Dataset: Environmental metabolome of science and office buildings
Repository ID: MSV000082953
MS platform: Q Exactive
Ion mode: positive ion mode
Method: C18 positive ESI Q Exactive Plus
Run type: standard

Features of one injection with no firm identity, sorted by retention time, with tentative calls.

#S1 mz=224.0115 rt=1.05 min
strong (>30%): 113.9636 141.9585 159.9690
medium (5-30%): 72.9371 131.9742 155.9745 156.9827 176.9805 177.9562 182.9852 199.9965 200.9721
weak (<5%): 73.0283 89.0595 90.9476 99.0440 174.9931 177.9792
Likely inorganic or metal-containing ion. (p = 0.80)

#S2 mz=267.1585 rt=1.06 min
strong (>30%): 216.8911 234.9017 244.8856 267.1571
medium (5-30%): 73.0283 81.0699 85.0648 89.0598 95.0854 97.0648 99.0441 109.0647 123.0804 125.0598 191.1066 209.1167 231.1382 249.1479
Precursor loses H2O to 249.1479, 2 H2O to 231.1382. Fragments with one fitting formula: 125.0598 C7H9O2+, 123.0804 C8H11O+, 109.0647 C7H9O+, 99.0441 C5H7O2+, 97.0648 C6H9O+, 95.0854 C7H11+, 89.0598 C4H9O2+, 85.0648 C5H9O+, 81.0699 C6H9+, 73.0283 C3H5O2+. Possible markers: 89.0598 (polyethylene glycol unit).

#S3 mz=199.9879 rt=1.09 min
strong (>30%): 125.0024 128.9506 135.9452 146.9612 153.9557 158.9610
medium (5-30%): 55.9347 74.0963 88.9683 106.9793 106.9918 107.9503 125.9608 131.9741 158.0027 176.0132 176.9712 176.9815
Reads as iron adduct ion (FeC5H8N2O3+). (p = 0.95)

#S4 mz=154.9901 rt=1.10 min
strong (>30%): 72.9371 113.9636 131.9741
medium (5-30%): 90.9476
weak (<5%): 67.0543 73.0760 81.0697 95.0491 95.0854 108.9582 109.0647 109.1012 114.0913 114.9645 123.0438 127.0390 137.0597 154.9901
Likely inorganic or metal-containing ion. (p = 0.80)

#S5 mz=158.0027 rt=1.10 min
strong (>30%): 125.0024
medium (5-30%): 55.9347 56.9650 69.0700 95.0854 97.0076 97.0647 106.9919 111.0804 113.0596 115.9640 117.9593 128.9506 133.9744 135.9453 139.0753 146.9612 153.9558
Unknown.

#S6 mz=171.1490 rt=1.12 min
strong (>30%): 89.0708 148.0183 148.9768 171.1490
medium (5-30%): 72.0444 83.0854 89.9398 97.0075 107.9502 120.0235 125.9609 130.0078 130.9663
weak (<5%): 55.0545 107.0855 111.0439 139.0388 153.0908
Ion formula probably C9H19N2O+. Some main peaks are unassigned, so the spectrum may be mixed.

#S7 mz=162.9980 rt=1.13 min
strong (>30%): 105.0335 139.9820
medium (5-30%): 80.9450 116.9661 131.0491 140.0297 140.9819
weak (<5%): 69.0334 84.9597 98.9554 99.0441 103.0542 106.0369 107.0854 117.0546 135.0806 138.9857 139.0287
Likely inorganic or metal-containing ion. This scan alone may not settle the call. (p = 0.78)

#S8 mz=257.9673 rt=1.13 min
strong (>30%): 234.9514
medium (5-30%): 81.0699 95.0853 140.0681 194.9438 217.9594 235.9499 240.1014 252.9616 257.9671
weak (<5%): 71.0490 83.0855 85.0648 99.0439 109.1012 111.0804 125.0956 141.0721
Not annotated.

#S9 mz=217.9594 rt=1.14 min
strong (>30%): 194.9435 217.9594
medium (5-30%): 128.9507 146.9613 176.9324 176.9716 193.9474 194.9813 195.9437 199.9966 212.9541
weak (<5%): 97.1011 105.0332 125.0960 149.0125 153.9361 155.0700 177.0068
Likely inorganic or metal-containing ion. (p = 0.80)

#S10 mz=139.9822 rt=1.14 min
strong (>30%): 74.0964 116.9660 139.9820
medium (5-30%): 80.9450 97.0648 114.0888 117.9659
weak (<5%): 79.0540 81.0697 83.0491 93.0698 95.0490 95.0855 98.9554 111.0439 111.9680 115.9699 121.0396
Likely inorganic or metal-containing ion. This scan alone may not settle the call. (p = 0.78)

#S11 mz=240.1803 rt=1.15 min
strong (>30%): 89.0597 [C4H9O2+] 95.0856 [C7H11+] 133.0859 181.0492 195.1226 [C8H19O5+ (loss of C2H7N)]
medium (5-30%): 57.0700 [C4H9+] 81.0698 [C6H9+] 83.0854 [C6H11+] 99.0440 [C5H7O2+] 105.0334 107.0855 [C8H11+] 109.1012 [C8H13+] 140.0465 163.0755 194.9432 199.9967 217.9590 218.0070
Ion C10H26NO5+, likely [M+NH4]+ of C10H22O5; structure open. This scan alone may not settle the call. (p = 0.81)

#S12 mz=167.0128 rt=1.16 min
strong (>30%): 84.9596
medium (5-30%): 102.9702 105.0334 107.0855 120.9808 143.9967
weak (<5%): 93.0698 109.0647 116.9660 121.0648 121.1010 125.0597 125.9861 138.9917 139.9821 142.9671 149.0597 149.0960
Likely inorganic or metal-containing ion. (p = 0.80)

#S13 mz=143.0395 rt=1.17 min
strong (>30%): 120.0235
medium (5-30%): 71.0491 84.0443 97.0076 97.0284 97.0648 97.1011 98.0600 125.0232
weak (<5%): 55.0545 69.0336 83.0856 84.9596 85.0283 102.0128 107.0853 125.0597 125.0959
Fragments with one fitting formula: 98.0600 C5H8NO+, 97.0648 C6H9O+, 84.0443 C4H6NO+, 71.0491 C4H7O+.

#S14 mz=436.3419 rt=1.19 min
strong (>30%): 149.0232 [C8H5O3+]
medium (5-30%): 57.0702 [C4H9+] 71.0855 [C5H11+] 167.0334 [C8H7O4+]
weak (<5%): 67.0882 141.8819 211.8227 390.8249
Ion C26H46NO4+, likely [M+NH4]+ of C26H42O4; structure open. Class: Benzene and substituted derivatives. (p = 0.93).
Structure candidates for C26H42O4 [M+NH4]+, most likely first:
- Dinonyl phthalate, CCCCCCCCCOC(=O)c1ccccc1C(=O)OCCCCCCCCC: 0.11
- Octyl decyl phthalate, CCCCCCCCCCOC(=O)c1ccccc1C(=O)OCCCCCCCC: 0.05
- 1-O-heptyl 2-O-undecyl benzene-1,2-dicarboxylate, CCCCCCCCCCCOC(=O)c1ccccc1C(=O)OCCCCCCC: 0.04
- bis(2-ethylheptyl) benzene-1,2-dicarboxylate, CCCCCC(CC)COC(=O)c1ccccc1C(=O)OCC(CC)CCCCC: 0.03
- not listed: 0.77

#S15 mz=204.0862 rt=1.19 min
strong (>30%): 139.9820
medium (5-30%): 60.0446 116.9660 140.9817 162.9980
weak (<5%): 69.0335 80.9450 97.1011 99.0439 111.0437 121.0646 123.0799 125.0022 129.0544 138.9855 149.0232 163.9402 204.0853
Ion formula probably C8H14NO5+. This scan alone may not settle the call. Some main peaks are unassigned, so the spectrum may be mixed.

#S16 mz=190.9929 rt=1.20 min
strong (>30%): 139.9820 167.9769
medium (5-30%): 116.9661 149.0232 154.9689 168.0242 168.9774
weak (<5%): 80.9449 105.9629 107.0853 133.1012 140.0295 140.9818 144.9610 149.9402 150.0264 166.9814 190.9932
Likely inorganic or metal-containing ion. (p = 0.80)

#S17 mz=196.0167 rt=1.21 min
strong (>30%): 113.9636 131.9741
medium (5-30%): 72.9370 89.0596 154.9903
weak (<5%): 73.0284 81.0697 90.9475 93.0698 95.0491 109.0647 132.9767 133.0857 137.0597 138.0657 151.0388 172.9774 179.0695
Likely inorganic or metal-containing ion. (p = 0.80)

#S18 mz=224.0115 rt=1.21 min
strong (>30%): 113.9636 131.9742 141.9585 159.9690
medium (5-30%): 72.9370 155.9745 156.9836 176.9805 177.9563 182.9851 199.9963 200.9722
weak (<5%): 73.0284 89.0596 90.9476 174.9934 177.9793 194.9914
Likely inorganic or metal-containing ion. (p = 0.80)

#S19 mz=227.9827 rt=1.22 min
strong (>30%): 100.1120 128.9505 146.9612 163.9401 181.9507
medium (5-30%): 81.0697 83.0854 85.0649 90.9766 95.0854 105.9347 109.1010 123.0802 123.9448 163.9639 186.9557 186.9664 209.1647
Reads as iron adduct ion (FeC6H8N2O4+). (p = 0.81)

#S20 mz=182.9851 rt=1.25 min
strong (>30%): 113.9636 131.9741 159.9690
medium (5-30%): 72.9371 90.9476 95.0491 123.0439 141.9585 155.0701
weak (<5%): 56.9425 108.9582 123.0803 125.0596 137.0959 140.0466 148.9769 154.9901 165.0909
Likely inorganic or metal-containing ion. (p = 0.80)

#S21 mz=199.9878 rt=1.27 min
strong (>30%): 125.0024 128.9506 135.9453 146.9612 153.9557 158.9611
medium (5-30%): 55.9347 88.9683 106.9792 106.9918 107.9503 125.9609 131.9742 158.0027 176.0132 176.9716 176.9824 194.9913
Reads as iron adduct ion (FeC5H8N2O3+). (p = 0.95)

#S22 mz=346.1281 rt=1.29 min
strong (>30%): 274.1077 [C15H16NO4+ (loss of C3H4O2)] 302.1388 [C17H20NO4+ (loss of CO2)]
medium (5-30%): 90.9765 113.0598 [C6H9O2+] 212.8119 253.8789 256.0975 [C15H14NO3+ (loss of C3H6O3)] 293.1688 303.1413 322.8625 346.1283 [C18H20NO6+ precursor]
weak (<5%): 99.8906 137.0609
The ion is C18H20NO6+. This scan alone may not settle the call. (p = 0.95)

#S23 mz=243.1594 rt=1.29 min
strong (>30%): 81.0698 [C6H9+] 95.0854 [C7H11+] 99.0441 [C5H7O2+] 109.1010 [C8H13+] 113.0595 [C6H9O2+] 123.0801 [C8H11O+] 178.9743 202.9328 207.1019 225.9958
medium (5-30%): 71.0492 [C4H7O+] 83.0855 [C6H11+] 85.0647 [C5H9O+] 119.0859 [C9H11+] 133.1008 [C10H13+] 160.9644 179.1068 [C11H15O2+ (loss of C2H8O2)] 207.1376 [C13H19O2+ (loss of 2 H2O)]
Ion C13H23O4+, likely [M+H]+ of C13H22O4; structure open. This scan alone may not settle the call. (p = 0.71)

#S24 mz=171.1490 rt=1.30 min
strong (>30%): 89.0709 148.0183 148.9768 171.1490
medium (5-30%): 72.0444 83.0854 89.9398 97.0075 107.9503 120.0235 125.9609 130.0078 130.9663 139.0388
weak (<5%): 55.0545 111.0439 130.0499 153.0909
Ion formula probably C9H19N2O+. Some main peaks are unassigned, so the spectrum may be mixed.

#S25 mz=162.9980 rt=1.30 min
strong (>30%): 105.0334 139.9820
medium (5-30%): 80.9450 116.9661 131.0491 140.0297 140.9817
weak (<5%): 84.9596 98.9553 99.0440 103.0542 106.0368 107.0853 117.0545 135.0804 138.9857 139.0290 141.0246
Likely inorganic or metal-containing ion. This scan alone may not settle the call. (p = 0.78)
